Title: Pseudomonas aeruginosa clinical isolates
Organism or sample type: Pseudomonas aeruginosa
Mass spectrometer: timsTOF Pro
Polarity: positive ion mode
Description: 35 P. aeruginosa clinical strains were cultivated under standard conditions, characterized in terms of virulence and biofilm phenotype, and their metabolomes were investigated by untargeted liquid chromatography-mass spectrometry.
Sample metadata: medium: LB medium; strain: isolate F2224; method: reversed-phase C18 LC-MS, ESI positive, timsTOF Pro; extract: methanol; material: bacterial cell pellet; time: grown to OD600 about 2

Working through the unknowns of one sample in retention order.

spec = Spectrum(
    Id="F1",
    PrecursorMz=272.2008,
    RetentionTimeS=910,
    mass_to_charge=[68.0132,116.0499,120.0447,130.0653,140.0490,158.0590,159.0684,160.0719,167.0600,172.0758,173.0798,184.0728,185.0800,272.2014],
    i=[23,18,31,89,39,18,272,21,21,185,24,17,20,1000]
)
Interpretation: Likely 2-Nonylquinolin-4(1h)-One, CCCCCCCCCc1cc(=O)c2ccccc2[nH]1 (C18H25NO, [M+H]+). Likely class: Quinolines and derivatives.
Structure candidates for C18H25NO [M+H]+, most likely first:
  2-Nonylquinolin-4(1h)-One, CCCCCCCCCc1cc(=O)c2ccccc2[nH]1 72%
  something else 28%
Peaks:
  272.2014 C18H26NO+ (precursor)
  172.0758 C11H10NO+ from *CCc1cc(=O)c2ccccc2[nH]1
  159.0684 C10H9NO+•
  140.0490 C10H6N+
  130.0653 C9H8N+
  120.0447 C7H6NO+
  116.0499 C8H6N+
  68.0132 C3H2NO+

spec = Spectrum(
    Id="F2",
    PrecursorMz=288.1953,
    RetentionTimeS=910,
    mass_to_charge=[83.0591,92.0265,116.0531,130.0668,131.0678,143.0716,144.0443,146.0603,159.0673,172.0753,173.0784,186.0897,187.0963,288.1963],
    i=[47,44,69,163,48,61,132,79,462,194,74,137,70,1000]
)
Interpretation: Ion formula C18H26NO2+; adduct and structure open. A better scan would help confirm this.
Peaks:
  288.1963 C18H26NO2+ (precursor)
  172.0753 C11H10NO+
  159.0673 C10H9NO+•
  146.0603 C9H8NO+
  144.0443 C9H6NO+

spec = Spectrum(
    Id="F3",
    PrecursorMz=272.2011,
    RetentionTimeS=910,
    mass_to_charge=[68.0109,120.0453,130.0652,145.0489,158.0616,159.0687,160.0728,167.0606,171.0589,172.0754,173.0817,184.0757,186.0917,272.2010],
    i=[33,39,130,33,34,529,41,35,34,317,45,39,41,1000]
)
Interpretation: Likely 2-Nonylquinolin-4(1h)-One, CCCCCCCCCc1cc(=O)c2ccccc2[nH]1 (C18H25NO, [M+H]+). Likely class: Quinolines and derivatives.
Structure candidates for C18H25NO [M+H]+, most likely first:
  2-Nonylquinolin-4(1h)-One, CCCCCCCCCc1cc(=O)c2ccccc2[nH]1 72%
  something else 28%
Peaks:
  272.2010 C18H26NO+ (precursor)
  186.0917 C12H12NO+ from *CCCc1cc(=O)c2ccccc2[nH]1
  172.0754 C11H10NO+ from *CCc1cc(=O)c2ccccc2[nH]1
  159.0687 C10H9NO+•
  130.0652 C9H8N+
  120.0453 C7H6NO+

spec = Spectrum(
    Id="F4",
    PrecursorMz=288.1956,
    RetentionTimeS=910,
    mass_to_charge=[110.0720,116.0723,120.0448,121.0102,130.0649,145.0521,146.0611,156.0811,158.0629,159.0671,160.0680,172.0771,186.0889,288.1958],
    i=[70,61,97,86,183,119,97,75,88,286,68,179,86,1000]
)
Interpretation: Ion formula C18H26NO2+; adduct and structure open.

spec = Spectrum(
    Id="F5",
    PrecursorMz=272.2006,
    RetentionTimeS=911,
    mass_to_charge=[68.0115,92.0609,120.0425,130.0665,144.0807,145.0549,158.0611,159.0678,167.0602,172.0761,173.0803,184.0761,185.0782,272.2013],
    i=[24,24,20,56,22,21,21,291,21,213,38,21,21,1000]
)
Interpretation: C18H26NO+; most likely C18H25NO as [M+H]+. No structure assigned. A better scan would help confirm this.
Structure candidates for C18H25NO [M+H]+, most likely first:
  2-Nonylquinolin-4(1h)-One, CCCCCCCCCc1cc(=O)c2ccccc2[nH]1 32%
  something else 68%
Peaks:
  272.2013 C18H26NO+ (precursor)
  172.0761 C11H10NO+
  159.0678 C10H9NO+•
  158.0611 C10H8NO+
  144.0807 C10H10N+

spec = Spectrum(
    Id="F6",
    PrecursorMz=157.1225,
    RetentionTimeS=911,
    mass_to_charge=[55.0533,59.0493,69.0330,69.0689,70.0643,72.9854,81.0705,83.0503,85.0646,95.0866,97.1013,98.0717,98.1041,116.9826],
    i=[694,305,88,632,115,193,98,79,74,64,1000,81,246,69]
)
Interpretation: Neutral losses: C2H4O2 to 97.1013. By mass alone: 97.1013 C7H13+, 81.0705 C6H9+, 59.0493 C3H7O+. No confident formula. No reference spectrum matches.

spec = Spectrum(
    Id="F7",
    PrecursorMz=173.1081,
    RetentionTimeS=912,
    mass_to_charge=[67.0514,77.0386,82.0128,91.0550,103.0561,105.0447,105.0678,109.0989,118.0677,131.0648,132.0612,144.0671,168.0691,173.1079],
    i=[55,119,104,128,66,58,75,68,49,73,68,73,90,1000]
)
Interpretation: Tentative composition C11H13N2+. A better scan would help confirm this.

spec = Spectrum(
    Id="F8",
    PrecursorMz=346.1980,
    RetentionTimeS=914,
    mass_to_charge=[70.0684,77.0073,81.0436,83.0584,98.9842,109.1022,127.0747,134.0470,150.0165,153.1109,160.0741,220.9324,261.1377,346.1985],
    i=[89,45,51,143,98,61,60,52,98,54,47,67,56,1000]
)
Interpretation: Ion formula C18H29NNaO4+; adduct and structure open. Another ion of the same compound would help confirm this.

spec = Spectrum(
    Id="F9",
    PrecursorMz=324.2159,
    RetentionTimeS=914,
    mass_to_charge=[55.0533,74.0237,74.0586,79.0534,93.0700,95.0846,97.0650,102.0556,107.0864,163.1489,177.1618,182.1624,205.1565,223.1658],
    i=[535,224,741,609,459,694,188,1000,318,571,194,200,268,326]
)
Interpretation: Probably FA 14:2;O amide of homoserine lactone, C18H29NO4, as [M+H]+.
Peaks:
  163.1489 C12H19+
  107.0864 C8H11+
  102.0556 C4H8NO2+
  97.0650 C6H9O+
  93.0700 C7H9+
  79.0534 C6H7+
  74.0237 C2H4NO2+
  55.0533 C4H7+

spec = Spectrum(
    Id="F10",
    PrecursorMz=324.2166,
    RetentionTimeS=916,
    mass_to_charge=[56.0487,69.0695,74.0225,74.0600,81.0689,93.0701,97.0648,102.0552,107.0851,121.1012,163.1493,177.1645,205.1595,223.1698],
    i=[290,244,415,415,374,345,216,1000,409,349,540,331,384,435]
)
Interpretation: Tentatively the lipid FA 14:2;O amide of homoserine lactone (C18H29NO4, [M+H]+).
Peaks:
  223.1698 C14H23O2+
  205.1595 C14H21O+
  177.1645 C13H21+
  163.1493 C12H19+
  121.1012 C9H13+
  107.0851 C8H11+
  102.0552 C4H8NO2+
  97.0648 C6H9O+
  93.0701 C7H9+
  74.0600 C3H8NO+
  69.0695 C5H9+
  56.0487 C3H6N+

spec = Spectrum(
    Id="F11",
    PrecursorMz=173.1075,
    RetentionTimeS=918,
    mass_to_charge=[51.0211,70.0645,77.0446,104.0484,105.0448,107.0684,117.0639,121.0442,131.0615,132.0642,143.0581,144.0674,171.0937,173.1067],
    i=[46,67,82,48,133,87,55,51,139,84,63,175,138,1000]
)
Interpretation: Tentative composition C11H13N2+.

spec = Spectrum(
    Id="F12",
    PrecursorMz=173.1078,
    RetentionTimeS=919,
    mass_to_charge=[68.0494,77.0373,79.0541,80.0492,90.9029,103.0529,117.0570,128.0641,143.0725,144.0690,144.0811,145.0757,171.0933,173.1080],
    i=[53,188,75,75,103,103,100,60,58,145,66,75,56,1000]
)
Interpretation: Tentative composition C11H13N2+. A better scan would help confirm this.
Peaks:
  173.1080 C11H13N2+ (precursor)
  145.0757 C9H9N2+ (loss of C2H4)
  144.0811 C10H10N+ (loss of CH3N)
  144.0690 C9H8N2+•
  143.0725 C10H9N+•
  117.0570 C8H7N+•
  80.0492 C5H6N+ (loss of C6H7N)
  79.0541 C6H7+ (loss of C5H6N2)
  68.0494 C4H6N+

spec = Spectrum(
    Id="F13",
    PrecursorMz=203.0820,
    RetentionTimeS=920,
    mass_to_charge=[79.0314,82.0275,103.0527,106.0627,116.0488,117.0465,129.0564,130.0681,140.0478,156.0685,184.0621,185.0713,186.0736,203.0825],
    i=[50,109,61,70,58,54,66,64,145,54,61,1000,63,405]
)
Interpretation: Likely Vasicinone, O=c1c2ccccc2nc2n1CCC2O (C11H10N2O2, [M+H]+). Likely class: Diazanaphthalenes. A better scan would help confirm this.
Structure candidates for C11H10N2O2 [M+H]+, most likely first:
  Vasicinone, O=c1c2ccccc2nc2n1CCC2O 81%
  something else 19%
Peaks:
  203.0825 C11H11N2O2+ (precursor)
  185.0713 C11H9N2O+ (loss of H2O)
  116.0488 C8H6N+ (loss of C3H5NO2)

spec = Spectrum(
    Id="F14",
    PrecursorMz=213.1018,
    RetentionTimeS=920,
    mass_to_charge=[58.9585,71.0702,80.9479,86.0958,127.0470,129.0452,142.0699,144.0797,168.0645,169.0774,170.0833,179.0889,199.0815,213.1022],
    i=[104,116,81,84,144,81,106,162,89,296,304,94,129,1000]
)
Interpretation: C13H13N2O+; most likely C13H12N2O as [M+H]+. No structure assigned.

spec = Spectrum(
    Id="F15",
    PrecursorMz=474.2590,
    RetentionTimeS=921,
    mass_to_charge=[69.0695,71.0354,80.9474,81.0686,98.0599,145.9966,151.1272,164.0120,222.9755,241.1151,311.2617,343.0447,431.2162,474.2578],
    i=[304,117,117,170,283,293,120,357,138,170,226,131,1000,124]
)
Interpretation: Probably LPE 16:1, C21H42NO7P, as [M+Na]+.

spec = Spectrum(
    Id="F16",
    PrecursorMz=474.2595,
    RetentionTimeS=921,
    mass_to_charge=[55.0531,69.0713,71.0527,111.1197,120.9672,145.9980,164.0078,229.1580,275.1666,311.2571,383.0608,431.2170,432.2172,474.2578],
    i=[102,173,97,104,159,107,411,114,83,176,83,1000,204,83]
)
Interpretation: Probably LPE 16:1, C21H42NO7P, as [M+Na]+.
Peaks:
  474.2578 C21H42NNaO7P+ (precursor)
  431.2170 C19H37NaO7P+ (loss of C2H5N)
  229.1580 C16H21O+
  164.0078 C2H8NNaO4P+
  145.9980 C2H6NNaO3P+

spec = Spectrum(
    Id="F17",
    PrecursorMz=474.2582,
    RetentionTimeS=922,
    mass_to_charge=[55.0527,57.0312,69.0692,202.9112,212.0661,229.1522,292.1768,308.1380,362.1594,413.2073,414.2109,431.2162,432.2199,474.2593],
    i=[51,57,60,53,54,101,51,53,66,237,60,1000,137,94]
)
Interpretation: Probably LPE 16:1, C21H42NO7P, as [M+Na]+.
Peaks:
  474.2593 C21H42NNaO7P+ (precursor)
  431.2162 C19H37NaO7P+ (loss of C2H5N)
  413.2073 C19H35NaO6P+ (loss of C2H7NO)
  69.0692 C5H9+

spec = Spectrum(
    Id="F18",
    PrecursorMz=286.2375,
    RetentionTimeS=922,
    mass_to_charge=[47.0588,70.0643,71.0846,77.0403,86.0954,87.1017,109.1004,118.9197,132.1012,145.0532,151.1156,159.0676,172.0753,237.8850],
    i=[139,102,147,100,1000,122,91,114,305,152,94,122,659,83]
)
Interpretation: Ion formula C16H32NO3+; adduct and structure open.

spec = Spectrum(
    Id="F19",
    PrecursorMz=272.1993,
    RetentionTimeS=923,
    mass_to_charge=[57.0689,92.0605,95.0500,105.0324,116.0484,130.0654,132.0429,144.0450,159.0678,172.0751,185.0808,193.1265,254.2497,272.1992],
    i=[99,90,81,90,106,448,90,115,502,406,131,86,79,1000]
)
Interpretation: By mass alone: 130.0654 C9H8N+, 95.0500 C6H7O+. Often a marker: 130.0654 (indole methylene); isomers are possible. Ranked ion formulas (unconfirmed): C18H26NO+ (score 0.45, explains 46%). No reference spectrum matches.

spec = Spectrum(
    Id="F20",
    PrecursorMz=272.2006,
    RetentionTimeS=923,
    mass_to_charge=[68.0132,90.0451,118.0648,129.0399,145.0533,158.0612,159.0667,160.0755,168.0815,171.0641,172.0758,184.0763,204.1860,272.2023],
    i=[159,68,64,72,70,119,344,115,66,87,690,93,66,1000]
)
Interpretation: C18H26NO+; most likely C18H25NO as [M+H]+. No structure assigned. A better scan would help confirm this.
Structure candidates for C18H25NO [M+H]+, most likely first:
  2-Nonylquinolin-4(1h)-One, CCCCCCCCCc1cc(=O)c2ccccc2[nH]1 17%
  something else 83%
Peaks:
  272.2023 C18H26NO+ (precursor)
  172.0758 C11H10NO+
  160.0755 C10H10NO+
  158.0612 C10H8NO+
  145.0533 C9H7NO+•
  118.0648 C8H8N+
  68.0132 C3H2NO+

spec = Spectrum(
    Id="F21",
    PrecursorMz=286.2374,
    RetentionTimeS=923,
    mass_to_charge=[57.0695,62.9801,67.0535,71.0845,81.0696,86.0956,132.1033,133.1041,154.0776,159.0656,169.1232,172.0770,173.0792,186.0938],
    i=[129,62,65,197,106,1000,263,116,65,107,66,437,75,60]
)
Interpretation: Ion formula C16H32NO3+; adduct and structure open. A better scan would help confirm this.

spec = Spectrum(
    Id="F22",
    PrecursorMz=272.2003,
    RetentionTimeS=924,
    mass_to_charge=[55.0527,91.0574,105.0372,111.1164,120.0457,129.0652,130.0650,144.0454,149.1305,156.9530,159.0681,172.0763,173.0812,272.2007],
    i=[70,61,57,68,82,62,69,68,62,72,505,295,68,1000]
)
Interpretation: C18H26NO+; most likely C18H25NO as [M+H]+. No structure assigned.
Structure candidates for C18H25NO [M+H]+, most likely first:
  2-Nonylquinolin-4(1h)-One, CCCCCCCCCc1cc(=O)c2ccccc2[nH]1 19%
  something else 81%
Peaks:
  272.2007 C18H26NO+ (precursor)
  172.0763 C11H10NO+
  159.0681 C10H9NO+•
  144.0454 C9H6NO+
  130.0650 C9H8N+
  111.1164 C8H15+

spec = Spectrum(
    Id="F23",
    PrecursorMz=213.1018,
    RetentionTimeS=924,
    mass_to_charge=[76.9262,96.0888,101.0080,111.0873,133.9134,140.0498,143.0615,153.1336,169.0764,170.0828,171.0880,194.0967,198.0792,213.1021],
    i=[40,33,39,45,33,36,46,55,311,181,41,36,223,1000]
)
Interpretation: C13H13N2O+; most likely C13H12N2O as [M+H]+. No structure assigned. A better scan would help confirm this.
Structure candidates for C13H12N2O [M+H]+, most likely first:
  Harmine, COc1ccc2c(c1)[nH]c1c(C)nccc12 26%
  6-Methoxyharman, COc1ccc2[nH]c3c(C)nccc3c2c1 8%
  something else 66%
Peaks:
  213.1021 C13H13N2O+ (precursor)
  198.0792 C12H10N2O+•
  169.0764 C11H9N2+ (loss of C2H4O)
  143.0615 C9H7N2+ (loss of C4H6O)
  140.0498 C10H6N+ (loss of C3H7NO)

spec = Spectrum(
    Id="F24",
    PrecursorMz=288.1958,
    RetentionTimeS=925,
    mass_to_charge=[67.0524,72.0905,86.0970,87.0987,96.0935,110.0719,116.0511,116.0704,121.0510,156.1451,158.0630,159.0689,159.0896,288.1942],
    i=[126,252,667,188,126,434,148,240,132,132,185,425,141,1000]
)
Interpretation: By mass alone: 116.0704 C5H10NO2+, 86.0970 C5H12N+. Often a marker: 86.0970 (leucine or isoleucine immonium); isomers are possible. No confident formula. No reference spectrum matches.

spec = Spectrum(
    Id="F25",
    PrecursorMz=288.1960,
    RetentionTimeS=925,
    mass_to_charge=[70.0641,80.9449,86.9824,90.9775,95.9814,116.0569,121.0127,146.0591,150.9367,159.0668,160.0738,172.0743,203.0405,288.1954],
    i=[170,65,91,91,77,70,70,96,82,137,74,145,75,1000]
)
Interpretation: No confident formula. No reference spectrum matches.

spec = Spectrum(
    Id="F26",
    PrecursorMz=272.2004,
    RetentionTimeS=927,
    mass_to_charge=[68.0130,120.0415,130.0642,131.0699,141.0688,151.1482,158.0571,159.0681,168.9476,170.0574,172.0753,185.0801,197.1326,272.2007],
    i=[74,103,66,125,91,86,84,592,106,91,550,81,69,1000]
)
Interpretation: [M+H]+ of C18H25NO; probably 2-Nonylquinolin-4(1h)-One, CCCCCCCCCc1cc(=O)c2ccccc2[nH]1 or a near isomer. A better scan would help confirm this.
Structure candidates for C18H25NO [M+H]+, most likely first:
  2-Nonylquinolin-4(1h)-One, CCCCCCCCCc1cc(=O)c2ccccc2[nH]1 38%
  something else 62%
Peaks:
  272.2007 C18H26NO+ (precursor)
  197.1326 C15H17+ (loss of C3H9NO)
  172.0753 C11H10NO+
  159.0681 C10H9NO+•
  151.1482 C11H19+
  68.0130 C3H2NO+

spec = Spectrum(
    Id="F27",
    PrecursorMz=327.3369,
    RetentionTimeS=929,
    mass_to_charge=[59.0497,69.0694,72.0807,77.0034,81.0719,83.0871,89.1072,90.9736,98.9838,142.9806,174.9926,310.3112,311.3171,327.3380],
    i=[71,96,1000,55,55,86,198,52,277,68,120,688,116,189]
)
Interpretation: Ion formula C20H43N2O+; adduct and structure open. A better scan would help confirm this.
Structure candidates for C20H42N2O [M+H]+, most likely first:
  palmitoylputrescine, CCCCCCCCCCCCCCCC(=O)NCCCCN 9%
  something else 91%
Peaks:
  327.3380 C20H43N2O+ (precursor)
  310.3112 C20H40NO+ (loss of NH3)
  89.1072 C4H13N2+
  72.0807 C4H10N+
  69.0694 C5H9+
  59.0497 C3H7O+

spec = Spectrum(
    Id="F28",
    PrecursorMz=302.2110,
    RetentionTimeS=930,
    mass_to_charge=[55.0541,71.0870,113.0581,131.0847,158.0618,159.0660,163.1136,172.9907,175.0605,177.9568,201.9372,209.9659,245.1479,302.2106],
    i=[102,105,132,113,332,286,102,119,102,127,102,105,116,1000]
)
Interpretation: Ion formula C19H28NO2+; adduct and structure open. A better scan would help confirm this. Much of the strong signal is not assigned to this ion.

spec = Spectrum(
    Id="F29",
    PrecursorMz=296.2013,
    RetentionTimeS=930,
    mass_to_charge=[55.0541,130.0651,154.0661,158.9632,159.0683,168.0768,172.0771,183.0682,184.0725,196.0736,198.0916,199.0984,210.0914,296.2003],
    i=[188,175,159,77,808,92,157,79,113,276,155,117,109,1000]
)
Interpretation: Tentative composition C20H26NO+. Likely class: Quinolines and derivatives.
Peaks:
  296.2003 C20H26NO+ (precursor)
  210.0914 C14H12NO+ (loss of C6H14)
  198.0916 C13H12NO+ (loss of C7H14)
  159.0683 C10H9NO+•
  154.0661 C11H8N+
  130.0651 C9H8N+
  55.0541 C4H7+
